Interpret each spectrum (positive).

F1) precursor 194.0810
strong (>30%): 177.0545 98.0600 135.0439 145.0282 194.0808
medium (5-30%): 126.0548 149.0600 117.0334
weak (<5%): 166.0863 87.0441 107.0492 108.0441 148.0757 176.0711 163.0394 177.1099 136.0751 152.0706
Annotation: Tentatively Ferulamide, COc1cc(C=CC(N)=O)ccc1O or a related isomer (C10H11NO3, [M+H]+). Confidence 0.58. Retention 100 s.
Candidates for C10H11NO3 [M+H]+, with the chance of each: Ferulamide, COc1cc(C=CC(N)=O)ccc1O: 0.28; something else: 0.72
Peak assignments: 194.0808 C10H12NO3+ precursor; 177.0545 C10H9O3+ (loss of NH3); 166.0863 C9H12NO2+ (loss of CO); 149.0600 C9H9O2+ (loss of CH3NO); 145.0282 C9H5O2+ (loss of CH7NO); 135.0439 C8H7O2+ (loss of C2H5NO); 126.0548 C6H8NO2+ (loss of C4H4O); 117.0334 C8H5O+ (loss of C2H7NO2); 98.0600 C5H8NO+ (loss of C5H4O2); 87.0441 C4H7O2+

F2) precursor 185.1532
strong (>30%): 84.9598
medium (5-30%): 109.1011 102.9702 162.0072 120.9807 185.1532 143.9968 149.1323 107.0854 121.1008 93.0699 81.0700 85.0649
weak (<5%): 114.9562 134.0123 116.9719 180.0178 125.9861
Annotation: Likely formula C11H20O2 ([M+H]+, ion C11H21O2+). Much of the strong signal is not assigned to this ion. Retention 209 s.

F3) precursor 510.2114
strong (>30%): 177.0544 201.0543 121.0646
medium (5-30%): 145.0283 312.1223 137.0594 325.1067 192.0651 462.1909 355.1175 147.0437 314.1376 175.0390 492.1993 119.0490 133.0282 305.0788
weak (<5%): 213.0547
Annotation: Likely Erythro-canabisine H, COc1cc(C(O)C(CO)Oc2ccc(C=CC(=O)NCCc3ccc(O)cc3)cc2OC)ccc1O (C28H31NO8, [M+H]+). Class: Lignan glycosides. Confidence 0.75. Retention 171 s.
Candidates for C28H31NO8 [M+H]+, with the chance of each: Erythro-canabisine H, COc1cc(C(O)C(CO)Oc2ccc(C=CC(=O)NCCc3ccc(O)cc3)cc2OC)ccc1O: 0.75; something else: 0.25
Peak assignments: 492.1993 C28H30NO7+ (loss of H2O); 462.1909 C27H28NO6+ (loss of CH4O2); 355.1175 C20H19O6+; 325.1067 C19H17O5+; 314.1376 C18H20NO4+ from *Oc1ccc(C=CC(=O)NCCc2ccc(O)cc2)cc1OC; 312.1223 C18H18NO4+ from *Oc1ccc(C=CC(=O)NCCc2ccc(O)cc2)cc1OC; 213.0547 C13H9O3+; 201.0543 C12H9O3+; 192.0651 C10H10NO3+; 177.0544 C10H9O3+ feruloyl acylium; 175.0390 C10H7O3+; 147.0437 C9H7O2+ coumaroyl acylium; 145.0283 C9H5O2+; 137.0594 C8H9O2+; 133.0282 C8H5O2+; 121.0646 C8H9O+ from *CCc1ccc(O)cc1; 119.0490 C8H7O+

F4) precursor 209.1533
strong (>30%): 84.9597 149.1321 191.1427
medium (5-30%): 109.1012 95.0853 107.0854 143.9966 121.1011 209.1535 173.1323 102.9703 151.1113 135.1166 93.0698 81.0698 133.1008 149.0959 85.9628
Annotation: Ion formula C13H21O2+; adduct and structure open. This scan alone may not settle the call. Confidence 0.98. Retention 197 s.
Peak assignments: 209.1535 C13H21O2+ precursor; 191.1427 C13H19O+ (loss of H2O); 173.1323 C13H17+ (loss of 2 H2O); 151.1113 C10H15O+ (loss of C3H6O); 149.1321 C11H17+ (loss of C2H4O2); 149.0959 C10H13O+ (loss of C3H8O); 135.1166 C10H15+ (loss of C3H6O2); 133.1008 C10H13+ (loss of C3H8O2); 121.1011 C9H13+ (loss of C4H8O2); 109.1012 C8H13+; 107.0854 C8H11+; 95.0853 C7H11+; 93.0698 C7H9+; 81.0698 C6H9+

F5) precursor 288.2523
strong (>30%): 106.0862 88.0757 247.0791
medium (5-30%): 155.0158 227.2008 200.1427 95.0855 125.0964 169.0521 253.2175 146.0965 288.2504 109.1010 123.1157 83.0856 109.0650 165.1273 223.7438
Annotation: Likely Lauryl diethanolamide, CCCCCCCCCCCC(=O)N(CCO)CCO or a close isomer (C16H33NO3, [M+H]+). Confidence 0.75. Retention 270 s.
Candidates for C16H33NO3 [M+H]+, with the chance of each: Lauryl diethanolamide, CCCCCCCCCCCC(=O)N(CCO)CCO: 0.47; something else: 0.53
Peak assignments: 288.2504 C16H34NO3+ precursor; 227.2008 C14H27O2+ (loss of C2H7NO); 125.0964 C8H13O+; 123.1157 C9H15+; 109.1010 C8H13+; 109.0650 C7H9O+; 106.0862 C4H12NO2+; 95.0855 C7H11+; 88.0757 C4H10NO+; 83.0856 C6H11+

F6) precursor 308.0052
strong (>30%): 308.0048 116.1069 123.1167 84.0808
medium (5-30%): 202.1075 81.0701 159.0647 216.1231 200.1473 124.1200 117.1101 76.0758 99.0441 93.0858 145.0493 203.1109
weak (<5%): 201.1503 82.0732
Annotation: Small ions: 99.0441 C5H7O2+, 84.0808 C5H10N+, 81.0701 C6H9+, 76.0758 C3H10NO+. Possible markers: 84.0808 (lysine or pipecolate immonium). Formula: undetermined. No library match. Retention 137 s.

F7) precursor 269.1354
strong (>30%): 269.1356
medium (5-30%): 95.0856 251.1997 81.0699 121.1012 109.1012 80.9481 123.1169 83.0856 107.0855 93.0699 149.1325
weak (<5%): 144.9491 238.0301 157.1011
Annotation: Tentative composition C12H22NaO5+. This spectrum alone may not be enough to confirm it. Confidence 0.75. Retention 250 s.
Peak assignments: 269.1356 C12H22NaO5+ precursor; 149.1325 C11H17+; 123.1169 C9H15+; 121.1012 C9H13+; 109.1012 C8H13+; 107.0855 C8H11+; 95.0856 C7H11+; 93.0699 C7H9+; 83.0856 C6H11+; 81.0699 C6H9+

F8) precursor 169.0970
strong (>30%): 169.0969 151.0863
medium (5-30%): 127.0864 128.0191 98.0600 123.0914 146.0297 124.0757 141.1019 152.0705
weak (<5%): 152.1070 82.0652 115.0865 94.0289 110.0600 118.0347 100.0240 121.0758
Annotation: Likely formula C8H12N2O2 ([M+H]+, ion C8H13N2O2+). Confidence 0.74. Retention 33 s.
Peak assignments: 169.0969 C8H13N2O2+ precursor; 152.0705 C8H10NO2+ (loss of NH3); 151.0863 C8H11N2O+ (loss of H2O); 141.1019 C7H13N2O+ (loss of CO); 127.0864 C6H11N2O+ (loss of C2H2O); 124.0757 C7H10NO+ (loss of CH3NO); 123.0914 C7H11N2+ (loss of CH2O2); 121.0758 C7H9N2+ (loss of CH4O2); 115.0865 C5H11N2O+ (loss of C3H2O); 110.0600 C6H8NO+ (loss of C2H5NO); 98.0600 C5H8NO+ (loss of C3H5NO); 94.0289 C5H4NO+ (loss of C3H9NO); 82.0652 C5H8N+ (loss of C3H5NO2)

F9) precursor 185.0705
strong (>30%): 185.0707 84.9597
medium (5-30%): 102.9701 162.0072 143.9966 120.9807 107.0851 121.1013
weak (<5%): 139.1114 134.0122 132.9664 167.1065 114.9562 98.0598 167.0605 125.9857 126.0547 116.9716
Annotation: Small ions: 107.0851 C8H11+. Formula: undetermined. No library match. Retention 169 s.

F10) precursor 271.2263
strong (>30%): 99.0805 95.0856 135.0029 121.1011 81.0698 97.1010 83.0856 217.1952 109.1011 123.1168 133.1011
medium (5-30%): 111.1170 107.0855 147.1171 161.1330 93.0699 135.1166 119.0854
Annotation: Likely formula C16H30O3 ([M+H]+, ion C16H31O3+). Confidence 0.90. Retention 310 s.
Peak assignments: 217.1952 C16H25+ (loss of 3 H2O); 147.1171 C11H15+; 135.1166 C10H15+; 133.1011 C10H13+; 123.1168 C9H15+; 121.1011 C9H13+; 119.0854 C9H11+; 111.1170 C8H15+; 109.1011 C8H13+; 107.0855 C8H11+; 99.0805 C6H11O+; 97.1010 C7H13+; 95.0856 C7H11+; 93.0699 C7H9+; 83.0856 C6H11+; 81.0698 C6H9+

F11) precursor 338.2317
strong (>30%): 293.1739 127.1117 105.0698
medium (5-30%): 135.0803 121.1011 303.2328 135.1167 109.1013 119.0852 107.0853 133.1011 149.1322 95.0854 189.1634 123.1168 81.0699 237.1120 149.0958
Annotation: Tentative composition C19H32NO4+. Confidence 0.88. Retention 319 s.
Peak assignments: 293.1739 C17H25O4+ (loss of C2H7N); 237.1120 C13H17O4+; 189.1634 C14H21+; 149.1322 C11H17+; 149.0958 C10H13O+; 135.1167 C10H15+; 135.0803 C9H11O+; 133.1011 C10H13+; 127.1117 C8H15O+; 123.1168 C9H15+; 121.1011 C9H13+; 119.0852 C9H11+; 109.1013 C8H13+; 107.0853 C8H11+; 105.0698 C8H9+; 95.0854 C7H11+; 81.0699 C6H9+

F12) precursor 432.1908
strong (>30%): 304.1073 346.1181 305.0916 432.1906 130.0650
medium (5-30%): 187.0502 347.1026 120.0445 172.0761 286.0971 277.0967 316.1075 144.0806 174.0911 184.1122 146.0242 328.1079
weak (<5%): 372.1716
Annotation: [M+H]+ of C25H25N3O4; best candidate, uncertain: Asterrelenin, C=CC(C)(C)C12CC3(O)C(=O)Nc4ccccc4C(=O)N3C1N(C(C)=O)c1ccccc12. Class: Indoles and derivatives. Confidence 0.63. Retention 214 s.
Candidates for C25H25N3O4 [M+H]+, with the chance of each: Asterrelenin, C=CC(C)(C)C12CC3(O)C(=O)Nc4ccccc4C(=O)N3C1N(C(C)=O)c1ccccc12: 0.63; LL-S490beta, C=CC(C)(C)C12CC3C(=O)Nc4ccccc4C(=O)N3C1N(OC(C)=O)c1ccccc12: 0.03; something else: 0.34
Peak assignments: 432.1906 C25H26N3O4+ precursor; 347.1026 C20H15N2O4+ (loss of C5H11N); 346.1181 C20H16N3O3+ (loss of C5H10O); 328.1079 C20H14N3O2+; 316.1075 C19H14N3O2+; 305.0916 C18H13N2O3+; 304.1073 C18H14N3O2+; 286.0971 C18H12N3O+; 277.0967 C17H13N2O2+; 187.0502 C10H7N2O2+; 184.1122 C13H14N+; 174.0911 C11H12NO+; 172.0761 C11H10NO+; 144.0806 C10H10N+; 130.0650 C9H8N+; 120.0445 C7H6NO+

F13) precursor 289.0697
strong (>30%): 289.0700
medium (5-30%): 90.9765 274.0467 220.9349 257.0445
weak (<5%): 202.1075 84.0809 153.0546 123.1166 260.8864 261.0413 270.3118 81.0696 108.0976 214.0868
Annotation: Likely formula C15H12O6 ([M+H]+, ion C15H13O6+). Retention 170 s.

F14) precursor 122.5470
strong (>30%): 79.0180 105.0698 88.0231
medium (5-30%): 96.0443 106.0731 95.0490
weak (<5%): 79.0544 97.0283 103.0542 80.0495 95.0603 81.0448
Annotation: Formula: undetermined. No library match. Retention 40 s.

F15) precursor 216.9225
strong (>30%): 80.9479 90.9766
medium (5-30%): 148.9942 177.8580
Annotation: Reads as salt cluster ion (C2H2O4ClNa4+). Confidence 0.97. Retention 347 s.

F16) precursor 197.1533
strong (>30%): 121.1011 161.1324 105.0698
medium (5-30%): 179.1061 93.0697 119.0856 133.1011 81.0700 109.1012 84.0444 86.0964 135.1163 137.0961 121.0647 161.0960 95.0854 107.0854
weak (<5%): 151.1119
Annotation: Neutral losses: 2 H2O to 161.1324. Small ions: 137.0961 C9H13O+, 135.1163 C10H15+, 121.1011 C9H13+, 109.1012 C8H13+, 107.0854 C8H11+, 95.0854 C7H11+, 93.0697 C7H9+, 81.0700 C6H9+. Formula: undetermined. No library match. Retention 142 s.

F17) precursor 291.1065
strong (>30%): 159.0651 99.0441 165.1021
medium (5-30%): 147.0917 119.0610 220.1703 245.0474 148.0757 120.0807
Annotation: Tentative composition C12H19O8+. This scan alone may not settle the call. Confidence 0.81. Retention 171 s.
Peak assignments: 159.0651 C7H11O4+; 99.0441 C5H7O2+

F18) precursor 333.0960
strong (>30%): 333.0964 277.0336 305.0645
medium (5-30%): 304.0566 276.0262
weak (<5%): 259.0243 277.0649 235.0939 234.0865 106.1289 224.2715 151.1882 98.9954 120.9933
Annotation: Tentative composition C17H17O7+. Confidence 0.53. Retention 223 s.
Peak assignments: 333.0964 C17H17O7+ precursor; 305.0645 C15H13O7+ (loss of C2H4); 304.0566 C15H12O7+•; 277.0336 C13H9O7+ (loss of C4H8); 276.0262 C13H8O7+•; 259.0243 C13H7O6+ (loss of C4H10O)

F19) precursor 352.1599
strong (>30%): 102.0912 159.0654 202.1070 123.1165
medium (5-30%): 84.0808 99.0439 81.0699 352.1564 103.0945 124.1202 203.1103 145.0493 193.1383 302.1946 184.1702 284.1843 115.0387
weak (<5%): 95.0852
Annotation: Ion formula C14H26NO9+; adduct and structure open. Class: Carboxylic acids and derivatives. This scan alone may not settle the call. Confidence 0.96. Retention 176 s.
Peak assignments: 352.1564 C14H26NO9+ precursor; 202.1070 C9H16NO4+; 184.1702 C11H22NO+; 159.0654 C7H11O4+; 145.0493 C6H9O4+; 123.1165 C9H15+; 115.0387 C5H7O3+; 99.0439 C5H7O2+; 95.0852 C7H11+; 81.0699 C6H9+

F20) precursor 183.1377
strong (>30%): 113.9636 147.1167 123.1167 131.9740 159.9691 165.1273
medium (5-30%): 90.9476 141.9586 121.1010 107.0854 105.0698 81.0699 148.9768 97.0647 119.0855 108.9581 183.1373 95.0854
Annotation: Likely formula C11H18O2 ([M+H]+, ion C11H19O2+). Much of the strong signal is not assigned to this ion. Retention 150 s.

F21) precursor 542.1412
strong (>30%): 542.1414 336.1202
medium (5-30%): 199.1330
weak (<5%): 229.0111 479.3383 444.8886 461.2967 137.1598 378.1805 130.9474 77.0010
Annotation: Tentative formulas, best first: C28H25NNaO9+ (score 0.42, explains 66%). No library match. Retention 200 s.

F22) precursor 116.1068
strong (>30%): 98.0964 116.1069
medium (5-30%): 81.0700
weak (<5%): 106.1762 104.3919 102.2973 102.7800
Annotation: Ion formula C6H14NO+; adduct and structure open. Confidence 1.00. Retention 507 s.
Peak assignments: 116.1069 C6H14NO+ precursor; 98.0964 C6H12N+ (loss of H2O); 81.0700 C6H9+ (loss of H2O + NH3)

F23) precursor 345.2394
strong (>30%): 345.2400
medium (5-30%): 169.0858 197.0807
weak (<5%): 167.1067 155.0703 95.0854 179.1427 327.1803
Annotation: Tentative composition C17H33N2O5+. This scan alone may not settle the call. Confidence 0.56. Retention 245 s.
Peak assignments: 345.2400 C17H33N2O5+ precursor; 169.0858 C9H13O3+; 167.1067 C10H15O2+

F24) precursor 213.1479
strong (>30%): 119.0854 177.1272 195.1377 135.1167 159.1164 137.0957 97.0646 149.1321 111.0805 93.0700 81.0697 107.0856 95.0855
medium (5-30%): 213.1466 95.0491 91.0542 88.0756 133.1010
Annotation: Likely formula C12H20O3 ([M+H]+, ion C12H21O3+). Confidence 0.88. Retention 196 s.
Peak assignments: 213.1466 C12H21O3+ precursor; 195.1377 C12H19O2+ (loss of H2O); 177.1272 C12H17O+ (loss of 2 H2O); 159.1164 C12H15+ (loss of 3 H2O); 149.1321 C11H17+ (loss of CH2O2 + H2O); 137.0957 C9H13O+ (loss of C3H8O2); 135.1167 C10H15+ (loss of C2H6O3); 133.1010 C10H13+ (loss of C2H8O3); 119.0854 C9H11+ (loss of C3H10O3); 111.0805 C7H11O+; 107.0856 C8H11+; 97.0646 C6H9O+; 95.0855 C7H11+; 95.0491 C6H7O+; 93.0700 C7H9+; 91.0542 C7H7+; 81.0697 C6H9+

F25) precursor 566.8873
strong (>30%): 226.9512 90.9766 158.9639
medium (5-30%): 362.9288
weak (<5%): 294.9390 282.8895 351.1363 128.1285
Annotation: Likely inorganic or metal-containing ion. Confidence 0.80. Retention 585 s.

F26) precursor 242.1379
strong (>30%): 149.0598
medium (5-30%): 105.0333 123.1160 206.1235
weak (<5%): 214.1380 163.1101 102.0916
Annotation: Tentative composition C12H20NO4+. Confidence 0.87. Retention 162 s.
Candidates for C12H16O4 [M+NH4]+, with the chance of each: 2-(2-methoxyethoxy)ethyl benzoate, COCCOCCOC(=O)c1ccccc1: 0.13; 2-(ethoxymethoxy)ethyl benzoate, CCOCOCCOC(=O)c1ccccc1: 0.04; something else: 0.83
Peak assignments: 149.0598 C9H9O2+ (loss of C3H11NO2); 123.1160 C9H15+; 105.0333 C7H5O+; 102.0916 C5H12NO+

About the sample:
Source: Homo sapiens
Instrument: Q Exactive
Material: tooth powder
Extract: methanol-water (1:1)
Clinical group: no disease reported
Method: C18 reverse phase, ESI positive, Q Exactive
Study: phase2 1000 teeth
Keywords: Teeth, Stains
MassIVE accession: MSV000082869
